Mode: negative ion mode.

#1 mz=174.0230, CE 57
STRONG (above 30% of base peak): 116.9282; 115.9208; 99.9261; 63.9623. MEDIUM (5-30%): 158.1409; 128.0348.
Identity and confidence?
Likely inorganic or metal-containing ion. Estimated probability 0.80. The spectrum may be mixed. Retention 172 s.

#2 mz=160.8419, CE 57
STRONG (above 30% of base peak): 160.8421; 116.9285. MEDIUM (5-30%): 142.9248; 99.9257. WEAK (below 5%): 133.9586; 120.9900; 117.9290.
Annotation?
Likely inorganic or metal-containing ion. This scan alone may not settle the call. Estimated probability 0.78. Retention 173 s.

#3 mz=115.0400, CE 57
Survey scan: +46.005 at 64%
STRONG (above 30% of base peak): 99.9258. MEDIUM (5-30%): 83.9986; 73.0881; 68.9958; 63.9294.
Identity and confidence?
Best ion formula, uncertain: C5H7O3-. Some main peaks are unassigned, so the spectrum may be mixed. Retention 173 s.

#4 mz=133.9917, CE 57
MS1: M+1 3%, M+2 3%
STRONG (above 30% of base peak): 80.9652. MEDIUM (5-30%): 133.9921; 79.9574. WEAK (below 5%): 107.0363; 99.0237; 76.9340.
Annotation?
Likely 2-cyanoethanesulfonic acid, N#CCCS(=O)(=O)O (C3H5NO3S, [M-H]-). Likely class: Organic sulfonic acids and derivatives. Estimated probability 0.78. Retention 173 s.
Possible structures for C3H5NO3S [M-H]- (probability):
- 78% 2-cyanoethanesulfonic acid, N#CCCS(=O)(=O)O
- 22% none of these
Peak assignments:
- 133.9921: C3H4NO3S- (precursor)
- 80.9652: HO3S- (C3H3N lost)

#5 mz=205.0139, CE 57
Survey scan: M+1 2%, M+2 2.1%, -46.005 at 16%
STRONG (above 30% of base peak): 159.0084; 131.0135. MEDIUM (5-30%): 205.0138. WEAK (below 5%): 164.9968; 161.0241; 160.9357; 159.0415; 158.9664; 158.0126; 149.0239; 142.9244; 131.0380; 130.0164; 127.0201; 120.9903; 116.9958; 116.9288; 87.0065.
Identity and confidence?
Neutral losses: CH2O2 to 159.0084, C2H2O3 to 131.0135. Retention 173 s.

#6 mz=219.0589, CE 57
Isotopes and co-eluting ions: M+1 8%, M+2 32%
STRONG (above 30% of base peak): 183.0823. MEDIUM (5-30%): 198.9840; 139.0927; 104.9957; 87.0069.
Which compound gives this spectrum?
Neutral losses: HCl to 183.0823, HPO3 to 139.0927. Candidate ion formulas, none certain: C10H13ClFO2-, score 0.29. Retention 174 s.

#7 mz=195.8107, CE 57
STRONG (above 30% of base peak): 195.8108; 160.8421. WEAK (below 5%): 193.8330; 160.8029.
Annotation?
Likely inorganic or metal-containing ion. This scan alone may not settle the call. Estimated probability 0.78. Retention 174 s.

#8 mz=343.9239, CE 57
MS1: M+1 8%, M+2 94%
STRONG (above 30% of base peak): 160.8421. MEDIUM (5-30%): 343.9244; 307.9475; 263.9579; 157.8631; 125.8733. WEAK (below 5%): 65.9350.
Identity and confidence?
Likely inorganic or metal-containing ion. Estimated probability 0.80. Retention 174 s.

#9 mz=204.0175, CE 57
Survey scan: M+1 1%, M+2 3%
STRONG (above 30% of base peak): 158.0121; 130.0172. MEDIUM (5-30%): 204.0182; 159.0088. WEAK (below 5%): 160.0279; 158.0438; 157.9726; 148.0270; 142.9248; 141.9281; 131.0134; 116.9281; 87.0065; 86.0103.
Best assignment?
Neutral losses: CH2O2 to 158.0121, C2H2O3 to 130.0172. Candidate ion formulas, none certain: C5H7N3O4P-, score 0.65. Retention 176 s.

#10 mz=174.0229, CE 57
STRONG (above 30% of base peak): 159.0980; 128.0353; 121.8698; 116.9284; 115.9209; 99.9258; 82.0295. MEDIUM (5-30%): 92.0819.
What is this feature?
Best ion formula, uncertain: C6H8NO3S-. This scan alone may not settle the call. Some main peaks are unassigned, so the spectrum may be mixed. The spectrum may be mixed. Retention 176 s.

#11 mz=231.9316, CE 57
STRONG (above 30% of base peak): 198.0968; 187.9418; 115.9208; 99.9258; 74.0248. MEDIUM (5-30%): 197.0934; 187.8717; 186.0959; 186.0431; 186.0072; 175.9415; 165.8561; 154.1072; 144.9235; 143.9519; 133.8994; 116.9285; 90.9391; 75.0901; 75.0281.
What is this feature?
Likely inorganic or metal-containing ion. Estimated probability 0.80. Retention 177 s.

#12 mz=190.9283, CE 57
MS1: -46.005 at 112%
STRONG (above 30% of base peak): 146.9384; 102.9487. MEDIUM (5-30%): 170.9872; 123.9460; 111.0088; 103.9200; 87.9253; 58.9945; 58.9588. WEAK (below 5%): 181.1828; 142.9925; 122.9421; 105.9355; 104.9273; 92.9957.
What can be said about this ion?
Likely inorganic or metal-containing ion. Estimated probability 0.80. Retention 177 s.

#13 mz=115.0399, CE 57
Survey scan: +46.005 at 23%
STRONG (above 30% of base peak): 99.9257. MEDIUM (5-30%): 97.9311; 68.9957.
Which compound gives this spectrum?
Best ion formula, uncertain: C5H7O3-. This scan alone may not settle the call. Some main peaks are unassigned, so the spectrum may be mixed. Retention 178 s.

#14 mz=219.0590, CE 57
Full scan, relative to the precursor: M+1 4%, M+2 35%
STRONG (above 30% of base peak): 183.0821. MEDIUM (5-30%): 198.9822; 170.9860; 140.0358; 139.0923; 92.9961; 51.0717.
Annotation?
Neutral losses: HCl to 183.0821, HPO3 to 139.0923. Retention 178 s.

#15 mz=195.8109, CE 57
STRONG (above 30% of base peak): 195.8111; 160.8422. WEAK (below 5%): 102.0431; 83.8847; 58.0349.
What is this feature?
Likely inorganic or metal-containing ion. Estimated probability 0.65. Retention 179 s.

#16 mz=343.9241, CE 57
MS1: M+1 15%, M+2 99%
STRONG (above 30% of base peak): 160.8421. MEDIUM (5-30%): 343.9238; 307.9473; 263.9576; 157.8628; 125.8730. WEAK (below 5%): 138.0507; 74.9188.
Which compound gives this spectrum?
Likely inorganic or metal-containing ion. Estimated probability 0.80. Retention 179 s.

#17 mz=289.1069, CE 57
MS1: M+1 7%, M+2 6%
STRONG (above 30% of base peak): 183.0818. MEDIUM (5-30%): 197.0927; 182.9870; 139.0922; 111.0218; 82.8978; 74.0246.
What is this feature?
Candidate ion formulas, none certain: C10H18N4O4P-, score 0.48. Retention 180 s.

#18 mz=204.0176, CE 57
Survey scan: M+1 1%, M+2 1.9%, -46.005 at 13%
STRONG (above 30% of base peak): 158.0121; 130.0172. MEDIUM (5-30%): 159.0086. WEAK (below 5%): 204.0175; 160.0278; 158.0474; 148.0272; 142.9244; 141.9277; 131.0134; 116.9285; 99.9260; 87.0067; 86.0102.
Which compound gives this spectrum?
Likely metal adduct ion. Estimated probability 0.64. Retention 180 s.

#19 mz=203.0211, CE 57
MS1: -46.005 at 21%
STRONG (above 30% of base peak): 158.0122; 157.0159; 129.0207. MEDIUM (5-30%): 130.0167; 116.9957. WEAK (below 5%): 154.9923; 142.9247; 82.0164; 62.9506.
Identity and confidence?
Neutral losses: CH2O2 to 157.0159, C2H2O3 to 129.0207. Retention 180 s.

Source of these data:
Organism or sample type: Homo sapiens
Acquired on: Thermo Q Exactive HF hybrid Orbitrap
Strain: A549
Material: A549 cells
Treatment: mock infection (DMEM only)
Time: 4 days
Run details: genotype: Human
Project: Evolutionary genomics identifies host-directed therapeutics to treat intracellular bacterial infections
Repository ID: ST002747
